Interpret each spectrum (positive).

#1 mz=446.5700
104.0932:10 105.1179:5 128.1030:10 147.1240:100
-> Reads as siloxane background ion. This scan alone may not settle the call. Estimated probability 0.93. It comes off at 11.6 min.

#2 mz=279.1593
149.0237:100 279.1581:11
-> Tentatively Dibutyl phthalate, CCCCOC(=O)c1ccccc1C(=O)OCCCC or a related isomer (C16H22O4, [M+H]+). Likely class: Benzene and substituted derivatives. Estimated probability 0.52. It comes off at 11.5 min.
Assigned peaks: 279.1581 C16H23O4+ (precursor); 149.0237 C8H5O3+
Ranked candidates for C16H22O4 [M+H]+: Dibutyl phthalate, CCCCOC(=O)c1ccccc1C(=O)OCCCC: 0.52; Diisobutyl phthalate, CC(C)COC(=O)c1ccccc1C(=O)OCC(C)C: 0.07; MEHP, CCCCC(CC)COC(=O)c1ccccc1C(=O)O: 0.05; other: 0.36

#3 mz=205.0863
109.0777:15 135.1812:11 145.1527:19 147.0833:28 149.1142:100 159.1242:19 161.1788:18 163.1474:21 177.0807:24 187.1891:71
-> Best ion formula, uncertain: C12H13O3+. This scan alone may not settle the call. Some main peaks are unassigned, so the spectrum may be mixed. It comes off at 11.6 min.

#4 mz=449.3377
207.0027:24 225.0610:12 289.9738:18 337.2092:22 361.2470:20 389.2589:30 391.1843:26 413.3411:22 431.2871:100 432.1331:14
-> Best ion formula, uncertain: C26H45N2O4+. This scan alone may not settle the call. It comes off at 11.4 min.

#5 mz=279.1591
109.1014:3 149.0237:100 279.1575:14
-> Tentatively Dibutyl phthalate, CCCCOC(=O)c1ccccc1C(=O)OCCCC or a related isomer (C16H22O4, [M+H]+). Likely class: Benzene and substituted derivatives. Estimated probability 0.51. It comes off at 11.1 min.
Assigned peaks: 279.1575 C16H23O4+ (precursor); 149.0237 C8H5O3+
Ranked candidates for C16H22O4 [M+H]+: Dibutyl phthalate, CCCCOC(=O)c1ccccc1C(=O)OCCCC: 0.51; Diisobutyl phthalate, CC(C)COC(=O)c1ccccc1C(=O)OCC(C)C: 0.07; MEHP, CCCCC(CC)COC(=O)c1ccccc1C(=O)O: 0.05; other: 0.37

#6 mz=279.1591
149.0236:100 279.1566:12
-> Tentatively Dibutyl phthalate, CCCCOC(=O)c1ccccc1C(=O)OCCCC or a related isomer (C16H22O4, [M+H]+). Likely class: Benzene and substituted derivatives. Estimated probability 0.52. It comes off at 11.4 min.
Assigned peaks: 279.1566 C16H23O4+ (precursor); 149.0236 C8H5O3+
Ranked candidates for C16H22O4 [M+H]+: Dibutyl phthalate, CCCCOC(=O)c1ccccc1C(=O)OCCCC: 0.52; Diisobutyl phthalate, CC(C)COC(=O)c1ccccc1C(=O)OCC(C)C: 0.07; MEHP, CCCCC(CC)COC(=O)c1ccccc1C(=O)O: 0.05; other: 0.36

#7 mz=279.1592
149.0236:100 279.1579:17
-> Tentatively Dibutyl phthalate, CCCCOC(=O)c1ccccc1C(=O)OCCCC or a related isomer (C16H22O4, [M+H]+). Likely class: Benzene and substituted derivatives. Estimated probability 0.51. It comes off at 11.0 min.
Assigned peaks: 279.1579 C16H23O4+ (precursor); 149.0236 C8H5O3+
Ranked candidates for C16H22O4 [M+H]+: Dibutyl phthalate, CCCCOC(=O)c1ccccc1C(=O)OCCCC: 0.51; Diisobutyl phthalate, CC(C)COC(=O)c1ccccc1C(=O)OCC(C)C: 0.07; MEHP, CCCCC(CC)COC(=O)c1ccccc1C(=O)O: 0.05; other: 0.37

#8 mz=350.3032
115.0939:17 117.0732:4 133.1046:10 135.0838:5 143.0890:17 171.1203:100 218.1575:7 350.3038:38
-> Best ion formula, uncertain: C20H41NNaO2+. This ion alone may not settle the call. Some main peaks are unassigned, so the spectrum may be mixed. It comes off at 10.8 min.

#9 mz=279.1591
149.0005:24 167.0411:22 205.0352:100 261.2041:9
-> Composition C16H23O4+; not identified further. This scan alone may not settle the call. Some main peaks are unassigned, so the spectrum may be mixed. It comes off at 11.4 min.

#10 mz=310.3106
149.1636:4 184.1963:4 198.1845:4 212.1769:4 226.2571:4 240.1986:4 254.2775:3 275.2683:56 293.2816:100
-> Best ion formula, uncertain: C20H40NO+. It comes off at 11.5 min.

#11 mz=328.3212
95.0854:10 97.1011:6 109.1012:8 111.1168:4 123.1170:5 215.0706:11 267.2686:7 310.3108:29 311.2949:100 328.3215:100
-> [M+H]+ of C20H41NO2; probably NAE 18:0, CCCCCCCCCCCCCCCCCC(=O)NCCO or a near isomer. Likely class: Organonitrogen compounds. Estimated probability 0.70. It comes off at 10.8 min.
Assigned peaks: 328.3215 C20H42NO2+ (precursor); 311.2949 C20H39O2+; 310.3108 C20H40NO+; 267.2686 C18H35O+; 123.1170 C9H15+; 109.1012 C8H13+; 97.1011 C7H13+; 95.0854 C7H11+
Ranked candidates for C20H41NO2 [M+H]+: NAE 18:0, CCCCCCCCCCCCCCCCCC(=O)NCCO: 0.70; other: 0.30

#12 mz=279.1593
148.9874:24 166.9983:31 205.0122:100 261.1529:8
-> Composition C16H23O4+; not identified further. This scan alone may not settle the call. Some main peaks are unassigned, so the spectrum may be mixed. It comes off at 11.5 min.

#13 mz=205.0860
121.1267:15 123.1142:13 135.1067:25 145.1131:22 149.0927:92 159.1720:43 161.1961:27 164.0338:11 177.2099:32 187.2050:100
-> Best ion formula, uncertain: C12H13O3+. This scan alone may not settle the call. Some main peaks are unassigned, so the spectrum may be mixed. It comes off at 10.7 min.

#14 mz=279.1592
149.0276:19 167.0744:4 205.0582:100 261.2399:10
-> Composition C16H23O4+; not identified further. This scan alone may not settle the call. Some main peaks are unassigned, so the spectrum may be mixed. It comes off at 11.0 min.

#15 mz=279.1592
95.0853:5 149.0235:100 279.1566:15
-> Tentatively Dibutyl phthalate, CCCCOC(=O)c1ccccc1C(=O)OCCCC or a related isomer (C16H22O4, [M+H]+). Estimated probability 0.51. It comes off at 10.7 min.
Assigned peaks: 279.1566 C16H23O4+ (precursor); 149.0235 C8H5O3+; 95.0853 C7H11+
Ranked candidates for C16H22O4 [M+H]+: Dibutyl phthalate, CCCCOC(=O)c1ccccc1C(=O)OCCCC: 0.51; Diisobutyl phthalate, CC(C)COC(=O)c1ccccc1C(=O)OCC(C)C: 0.07; MEHP, CCCCC(CC)COC(=O)c1ccccc1C(=O)O: 0.05; other: 0.37

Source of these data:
Species: Homo sapiens
Instrument: LTQ Velos ETD
Study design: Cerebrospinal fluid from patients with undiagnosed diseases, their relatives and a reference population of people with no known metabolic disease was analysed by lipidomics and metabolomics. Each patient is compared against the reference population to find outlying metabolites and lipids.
Material: cerebrospinal fluid
Method: LC-MS/MS lipidomics, positive mode
Clinical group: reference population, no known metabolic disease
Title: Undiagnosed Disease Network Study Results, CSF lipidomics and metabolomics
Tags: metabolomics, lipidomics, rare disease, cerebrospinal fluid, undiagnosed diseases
